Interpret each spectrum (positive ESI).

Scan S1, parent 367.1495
> 60 % | 110.0711	178.1346	223.1553
25–60 % | 146.0602 [C9H8NO+]	188.0701 [C11H10NO2+ loss of C6H13NO5]	251.1501
5–25 % | 84.0797 [C5H10N+]	86.0952 [C5H12N+]	93.0435 [C5H5N2+]	95.0579	111.0726	116.0686	118.0653 [C8H8N+]	129.1011 [C6H13N2O+]	130.0632	130.0877	132.0811 [C9H10N+]	138.0641	144.0801 [C10H10N+]	145.0820	156.0782	170.0625	179.1369	189.0736	202.0884	206.1297	218.0683	224.1572	229.0941	230.0826	252.1546	258.1131 [C15H16NO3+ loss of C2H7NO4]	276.1219 [C15H18NO4+ loss of C2H5NO3]	303.1300	332.1151	333.1143
What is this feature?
The ion is C17H23N2O7+. Confidence 0.98. Observed at 113 s.

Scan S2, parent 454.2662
> 60 % | 215.1394 [C10H19N2O3+]
25–60 % | 129.1016 [C6H13N2O+]
5–25 % | 84.0803 [C5H10N+]	86.0950 [C5H12N+]	120.0806 [C8H10N+]	127.0859 [C6H11N2O+]	136.0737	143.0804 [C6H11N2O2+]	155.0811 [C7H11N2O2+]	156.0745	167.0416	169.1320	171.0722	181.1326 [C10H17N2O+]	187.1075 [C8H15N2O3+]	195.0755 [C9H11N2O3+]	200.0922	216.1416	217.1282 [C8H17N4O3+]	228.1387 [C15H18NO+]	231.1710 [C11H23N2O3+]	240.1346 [C11H18N3O3+]	241.1432	255.1437 [C11H19N4O3+ loss of C10H17NO3]	274.0699	331.2118	332.2119	336.1721 [C20H22N3O2+ loss of CH14N2O4]	337.1899	452.2671	454.2622 [C21H36N5O6+ (precursor)]
≤ 5 % | 130.1024	244.1234 [C5H18N5O6+]	319.1755 [C16H23N4O3+ loss of C5H13NO3]	355.2021	416.1190
Best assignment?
C21H36N5O6+; most likely C21H35N5O6 as [M+H]+. No structure assigned. Likely class: Polypeptides. A better scan would help confirm this. Confidence 0.90. Observed at 113 s.
Candidates for C21H35N5O6 [M+H]+, with the chance of each: CC(C)C(NC(=O)C1CCCN1C(=O)C(CCCCN)NC(=O)C1CCC(=O)N1)C(=O)O (in silico) (0.18); other (0.82)

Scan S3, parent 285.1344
> 60 % | 110.0710 [C5H8N3+ loss of C10H9NO2]
25–60 % | 116.0694 [C5H10NO2+ loss of C10H7N3]	120.0810 [C8H10N+ loss of C7H7N3O2]	143.1177	285.1330 [C15H17N4O2+ (precursor)]
5–25 % | 82.0508	83.0612 [C4H7N2+]	84.0806 [C5H10N+]	86.0960 [C5H12N+ loss of C10H5N3O2]	111.0724	144.0637	166.0585	166.0884	173.0897	180.0630	212.1164 [C13H14N3+ loss of C2H3NO2]	257.1370	267.1216 [C15H15N4O+ loss of H2O]	268.1153
≤ 5 % | 85.0271	85.0817	98.0579	103.0506 [C3H7N2O2+ loss of C12H10N2]	112.0862 [C5H10N3+ loss of C10H7NO2]	124.0853	130.0174	133.0633	171.1157 [C13H15+ loss of C2H2N4O2]	173.9482	189.0618	195.0272	211.0351	224.1177 [C14H14N3+ loss of CH3NO2]	277.1589	283.0371
What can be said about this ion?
Tentatively CYCLO(-HIS-PHE), O=C1NC(Cc2cnc[nH]2)C(=O)NC1Cc1ccccc1 or a related isomer (C15H16N4O2, [M+H]+). Likely class: Carboxylic acids and derivatives. Confidence 0.58. Observed at 114 s.
Candidates for C15H16N4O2 [M+H]+, with the chance of each: CYCLO(-HIS-PHE), O=C1NC(Cc2cnc[nH]2)C(=O)NC1Cc1ccccc1 (0.58); other (0.42)

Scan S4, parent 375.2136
> 60 % | 84.0438 [C4H6NO+]	86.0948	102.0537 [C4H8NO2+]	132.1014 [C6H14NO2+]	181.0594 [C8H9N2O3+ loss of C9H22O4]	201.1222 [C9H17N2O3+ loss of C8H14O4]
25–60 % | 86.0610 [C4H8NO+]	88.0395 [C3H6NO2+]	199.0707 [C8H11N2O4+ loss of C9H20O3]	216.1205	341.1751
5–25 % | 96.0424	116.0721	127.0854 [C6H11N2O+]	128.0678	128.1062 [C7H14NO+]	139.0500 [C6H7N2O2+]	147.1158 [C11H15+]	150.1009	156.0734	168.1002 [C9H14NO2+]	171.0750 [C7H11N2O3+]	173.0990	183.1136 [C9H15N2O2+ loss of C8H16O5]	184.1441	187.1091	198.1094	199.1236 [C13H15N2+ loss of C4H16O7]	227.1215 [C7H19N2O6+ loss of C10H12O]	230.1404	235.1140	243.1415	293.1457	294.1434	323.1650	352.1721
What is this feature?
Best ion formula, uncertain: C17H31N2O7+. A better scan would help confirm this. Confidence 0.71. Observed at 114 s.

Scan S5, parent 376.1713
> 60 % | 84.0437 [C4H6NO+]	86.0953 [C5H12N+]	102.0545 [C4H8NO2+]	132.1014 [C6H14NO2+]	181.0604 [C8H9N2O3+ loss of C7H17NO5]	199.0706 [C8H11N2O4+ loss of C7H15NO4]	247.1288 [C10H19N2O5+ loss of C5H7NO3]
25–60 % | 84.0810 [C5H10N+]	88.0376	96.0436 [C5H6NO+]	116.0686	155.0790	164.1080	187.1099	198.1120 [C10H16NO3+ loss of C5H10N2O5]	201.1192	216.1220 [C10H18NO4+ loss of C5H8N2O4]	293.1450	341.1720
5–25 % | 87.1003	103.0582	110.0701 [C5H8N3+]	127.0881	150.0880	166.0873	170.0845	171.1124 [C8H15N2O2+]	183.1123 [C9H15N2O2+ loss of C6H11NO6]	202.1311	217.0826 [C8H13N2O5+ loss of C7H13NO3]	227.0673 [C9H11N2O5+ loss of C6H15NO3]	230.1410	245.0814 [C14H13O4+ loss of CH13N3O4]	284.1348 [C10H22NO8+ loss of C5H4N2]	309.1836	342.1677
Identity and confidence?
Best ion formula, uncertain: C15H26N3O8+. A better scan would help confirm this. Confidence 0.89. Observed at 115 s.
Candidates for C15H25N3O8 [M+H]+, with the chance of each: Glu-Asp-Leu, CC(C)CC(NC(=O)C(CC(=O)O)NC(=O)C(N)CCC(=O)O)C(=O)O (0.18); Glu-Asp-Ile, CCC(C)C(NC(=O)C(CC(=O)O)NC(=O)C(N)CCC(=O)O)C(=O)O (0.08); Asp-Glu-Leu, CC(C)CC(NC(=O)C(CCC(=O)O)NC(=O)C(N)CC(=O)O)C(=O)O (0.07); Asp-Glu-Ile, CCC(C)C(NC(=O)C(CCC(=O)O)NC(=O)C(N)CC(=O)O)C(=O)O (0.05); Asp-Ile-Glu, CCC(C)C(NC(=O)C(N)CC(=O)O)C(=O)NC(CCC(=O)O)C(=O)O (0.04); other (0.58)

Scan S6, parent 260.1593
> 60 % | 86.0965 [C5H12N+ loss of C6H10N2O4]	110.0723
25–60 % | 84.0801 [C5H10N+ loss of C6H12N2O4]	101.0703 [C4H9N2O+ loss of C7H13NO3]	129.0993	132.1000	143.1180 [C7H15N2O+ loss of C4H7NO3]	189.1239 [C8H17N2O3+ loss of C3H5NO]
5–25 % | 87.1028	91.0539 [C7H7+ loss of C4H15N3O4]	96.0426	103.0575	109.0743	113.0701 [C5H9N2O+ loss of C6H13NO3]	116.0664	121.0412	128.0708 [C6H10NO2+ loss of C5H12N2O2]	137.0443	142.0311	143.0018	150.0567	155.0829	158.0927 [C6H12N3O2+ loss of C5H10O2]	167.0856	173.1101	189.0864 [C7H13N2O4+ loss of C4H9N]	192.1093	202.0998	206.9029	211.0552	214.1343	238.1230	240.1230	242.1209	244.1607	257.0021
Annotation?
Best ion formula, uncertain: C11H22N3O4+. Confidence 0.71. Observed at 115 s.
Candidates for C11H21N3O4 [M+H]+, with the chance of each: Gly-Ala-Ile, CCC(C)C(NC(=O)C(C)NC(=O)CN)C(=O)O (0.14); Ala-Gly-Ile, CCC(C)C(NC(=O)CNC(=O)C(C)N)C(=O)O (0.06); other (0.80)

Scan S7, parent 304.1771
> 60 % | 245.1287 [C14H17N2O2+ loss of CH5N3]
25–60 % | 217.1325 [C13H17N2O+ loss of C2H5N3O]
5–25 % | 86.0956 [C5H12N+]	98.0598 [C5H8NO+]	120.0807 [C8H10N+ loss of C7H12N4O2]	129.1060	175.0846	200.1075 [C13H14NO+ loss of C2H8N4O]	218.1358	246.1315	247.1297	304.1763 [C15H22N5O2+ (precursor)]
≤ 5 % | 84.0786	130.0634	144.0778
Annotation?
[M+H]+ of C15H21N5O2; probably N=C(N)NCCCC1NC(=O)C(Cc2ccccc2)NC1=O or a near isomer. Likely class: Carboxylic acids and derivatives. Confidence 0.73. Observed at 118 s.
Candidates for C15H21N5O2 [M+H]+, with the chance of each: N=C(N)NCCCC1NC(=O)C(Cc2ccccc2)NC1=O (0.73); other (0.27)

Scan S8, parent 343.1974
> 60 % | 127.0864 [C6H11N2O+]	155.0807 [C7H11N2O2+ loss of C8H16N2O3]
25–60 % | 86.0963 [C5H12N+]	110.0698 [C5H8N3+]
5–25 % | 84.0456	84.0808 [C5H10N+]	97.0284 [C5H5O2+]	102.0548 [C4H8NO2+]	115.0878	116.0685	128.0732	129.1022 [C6H13N2O+]	130.0806	138.0625	140.1094	145.0477	156.0732	171.0754 [C7H11N2O3+ loss of C8H16N2O2]	174.0903 [C11H12NO+ loss of C4H15N3O4]	175.1171	181.0939	184.1556	199.1070 [C9H15N2O3+ loss of C6H12N2O2]	201.1310	209.1075 [C14H13N2+ loss of CH14N2O5]	211.1479	226.8983	227.1072	237.0856	240.1734	255.1282	268.1765	271.1628 [C13H23N2O4+ loss of C2H4N2O]	279.0247	280.1125	326.1730
Which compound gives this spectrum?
C15H27N4O5+; most likely C15H26N4O5 as [M+H]+. No structure assigned. Confidence 0.76. Observed at 118 s.
Candidates for C15H26N4O5 [M+H]+, with the chance of each: CC(C)CC(NC(=O)CNC(=O)C1CCCN1C(=O)CN)C(=O)O (0.04); CC(C)CC1NC(=O)CNC(=O)C(CCN)NC(=O)C(C)OC1=O (in silico) (0.04); CC(C)CC1NC(=O)C(CCN)NC(=O)C(C)OC(=O)CNC1=O (in silico) (0.03); other (0.89)

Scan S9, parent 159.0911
> 60 % | 115.0538 [C9H7+ loss of CH4N2]	117.0569	130.0644 [C9H8N+ loss of CH3N]	132.0791
25–60 % | 159.0903 [C10H11N2+ (precursor)]
5–25 % | 77.0378 [C6H5+ loss of C4H6N2]	78.9974	80.0489 [C5H6N+ loss of C5H5N]	90.0479	91.0547 [C7H7+ loss of C3H4N2]	97.0283	99.9304	105.0722	108.9600	116.0377	116.0551	116.9759	118.0590	125.0012	131.0676	133.0888	140.0502	141.0537	142.0659 [C10H8N+ loss of NH3]	143.0678	146.0528	153.9543
≤ 5 % | 132.1059	157.0755
Annotation?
C10H11N2+; most likely C10H10N2 as [M+H]+. No structure assigned. Likely class: Indoles and derivatives. Confidence 0.93. Observed at 119 s.
Candidates for C10H10N2 [M+H]+, with the chance of each: 1,2,3,4-tetrahydropyrrolo[2,3-b]indole, c1ccc2c3c([nH]c2c1)NCC3 (0.39); 3-(aziridin-2-yl)-1H-indole, c1ccc2c(C3CN3)c[nH]c2c1 (0.10); 2-(1H-indol-3-yl)ethanimine, N=CCc1c[nH]c2ccccc12 (0.06); other (0.45)

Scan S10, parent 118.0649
> 60 % | 91.0533 [C7H7+ loss of HCN]
25–60 % | 118.0650 [C8H8N+ (precursor)]
5–25 % | 89.0396 [C7H5+ loss of CH3N]	90.0452	92.0580	95.0503	115.0530	115.9432	116.0567
≤ 5 % | 78.9870	103.0553
Identity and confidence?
The ion is C8H8N+. A better scan would help confirm this. Confidence 0.96. Observed at 120 s.

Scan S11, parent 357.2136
> 60 % | 86.0964 [C5H12N+]	131.1176 [C6H15N2O+]
25–60 % | 129.1013 [C6H13N2O+]	146.0586	178.0714 [C6H12NO5+ loss of C10H17N3]	226.1136	227.1012 [C10H15N2O4+ loss of C6H14N2O]
5–25 % | 76.0015 [CH2NO3+]	84.0415	84.0803 [C5H10N+]	87.1014	110.0763	113.0879	115.0879	116.0717	117.0606	119.0819 [C4H11N2O2+]	127.0881	132.1245	136.0767 [C8H10NO+]	139.0897	181.0268	183.1100	200.9629	208.0959 [C11H14NO3+ loss of C5H15N3O2]	214.1575 [C15H20N+ loss of CH9N3O5]	223.1402 [C7H19N4O4+ loss of C9H10O]	224.0752	225.1248	239.1452	240.1366	242.1451	245.1196	293.6971	309.1797	355.0979
Annotation?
C16H29N4O5+; most likely C16H28N4O5 as [M+H]+. No structure assigned. Likely class: Carboxylic acids and derivatives. A better scan would help confirm this. Confidence 0.91. Observed at 122 s.

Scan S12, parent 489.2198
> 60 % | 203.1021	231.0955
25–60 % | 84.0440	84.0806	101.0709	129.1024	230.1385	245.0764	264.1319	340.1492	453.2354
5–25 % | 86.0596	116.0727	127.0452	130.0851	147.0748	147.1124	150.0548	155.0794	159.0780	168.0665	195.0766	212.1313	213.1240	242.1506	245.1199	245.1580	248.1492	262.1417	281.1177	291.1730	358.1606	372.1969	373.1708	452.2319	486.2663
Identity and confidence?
By mass alone: 101.0709 C4H9N2O+, 86.0596 C4H8NO+, 84.0806 C5H10N+, 84.0440 C4H6NO+. Commonly read as 84.0806 (lysine or pipecolate immonium), 84.0440 (glutamate or glutamine fragment), though other structures fit. Tentative formulas, best first: C23H34N2NaO8+ 0.09. Observed at 123 s.

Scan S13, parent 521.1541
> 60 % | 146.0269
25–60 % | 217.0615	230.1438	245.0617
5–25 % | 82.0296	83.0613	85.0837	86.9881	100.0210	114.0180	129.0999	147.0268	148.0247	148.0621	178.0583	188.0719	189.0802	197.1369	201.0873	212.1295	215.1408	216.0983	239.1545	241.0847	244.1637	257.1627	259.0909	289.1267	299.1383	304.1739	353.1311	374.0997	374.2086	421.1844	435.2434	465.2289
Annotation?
By mass alone: 114.0180 C4H4NO3+, 83.0613 C4H7N2+, 82.0296 C4H4NO+. Observed at 124 s.

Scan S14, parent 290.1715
> 60 % | 129.1011 [C6H13N2O+ loss of C6H11NO4]	143.1179 [C7H15N2O+ loss of C5H9NO4]
25–60 % | 84.0442 [C4H6NO+]	84.0816 [C5H10N+]	86.0976	215.1375 [C10H19N2O3+ loss of C2H5NO2]	240.1341 [C11H18N3O3+ loss of CH6O2]
5–25 % | 95.0580	128.0189	129.0660 [C5H9N2O2+ loss of C7H15NO3]	142.0899	153.0679	156.0743	159.0859	175.1188	179.0963	181.1329 [C10H17N2O+ loss of C2H7NO4]	187.0890	188.0730	189.1198	195.1145	197.0370	211.0426	215.0271	219.1614	222.0868	229.0328	231.1650	233.0559	234.1306	239.1529	242.1921	243.0444	261.0506	271.0612	275.9611
What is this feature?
C12H24N3O5+; most likely C12H23N3O5 as [M+H]+. No structure assigned. A better scan would help confirm this. Confidence 0.77. Observed at 124 s.
Candidates for C12H23N3O5 [M+H]+, with the chance of each: Thr-Gly-Ile, CCC(C)C(NC(=O)CNC(=O)C(N)C(C)O)C(=O)O (0.28); Ala-Ser-Ile, CCC(C)C(NC(=O)C(CO)NC(=O)C(C)N)C(=O)O (0.08); Ser-Ala-Ile, CCC(C)C(NC(=O)C(C)NC(=O)C(N)CO)C(=O)O (0.05); other (0.59)

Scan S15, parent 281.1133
> 60 % | 120.0806 [C8H10N+ loss of C5H7NO5]
25–60 % | 166.0853 [C9H12NO2+ loss of C4H5NO3]
5–25 % | 84.0809 [C5H10N+ loss of C8H7NO5]	87.0539 [C3H7N2O+ loss of C10H10O4]	91.0513 [C2H7N2O2+ loss of C11H10O3]	103.0540 [C8H7+ loss of C5H10N2O5]	110.0679	121.0836	124.0885	131.0484 [C9H7O+ loss of C4H10N2O4]	136.0775	148.0833	167.0899	168.0884	175.0839	200.0707 [C12H10NO2+ loss of CH7NO3]	216.1199
≤ 5 % | 108.0541	138.0686	139.9366	140.0735	157.0755 [C10H9N2+ loss of C3H8O5]	174.0205	174.9690	212.1450	224.1145	264.0903	276.7171
What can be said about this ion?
Tentatively Asp-Phe, NC(CC(=O)O)C(=O)NC(Cc1ccccc1)C(=O)O or a related isomer (C13H16N2O5, [M+H]+). Confidence 0.69. Observed at 125 s.
Candidates for C13H16N2O5 [M+H]+, with the chance of each: Asp-Phe, NC(CC(=O)O)C(=O)NC(Cc1ccccc1)C(=O)O (0.69); beta-aspartyl-phenylalanine, NC(CC(=O)NC(Cc1ccccc1)C(=O)O)C(=O)O (0.05); other (0.26)

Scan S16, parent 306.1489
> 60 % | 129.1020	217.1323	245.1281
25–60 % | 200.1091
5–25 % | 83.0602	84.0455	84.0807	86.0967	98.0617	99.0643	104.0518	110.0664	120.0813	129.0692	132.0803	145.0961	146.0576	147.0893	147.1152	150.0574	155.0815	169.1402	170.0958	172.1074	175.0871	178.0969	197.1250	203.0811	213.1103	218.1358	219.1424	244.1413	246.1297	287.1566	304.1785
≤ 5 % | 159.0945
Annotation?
Best ion formula, uncertain: C12H24N3O4S+. A better scan would help confirm this. Observed at 126 s.

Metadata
Organism: Bacteroides ovatus
Instrument: maXis
Study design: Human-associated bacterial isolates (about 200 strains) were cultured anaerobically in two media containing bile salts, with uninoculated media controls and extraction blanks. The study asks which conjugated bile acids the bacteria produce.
This injection: medium: reinforced clostridial medium with bile salts; strain: Bacteroides ovatus 3_8_47FAA; extract: methanol; method: polar C18 reverse phase, positive ESI, maXis Q-ToF; material: bacterial culture; time: 72 h anaerobic incubation
Data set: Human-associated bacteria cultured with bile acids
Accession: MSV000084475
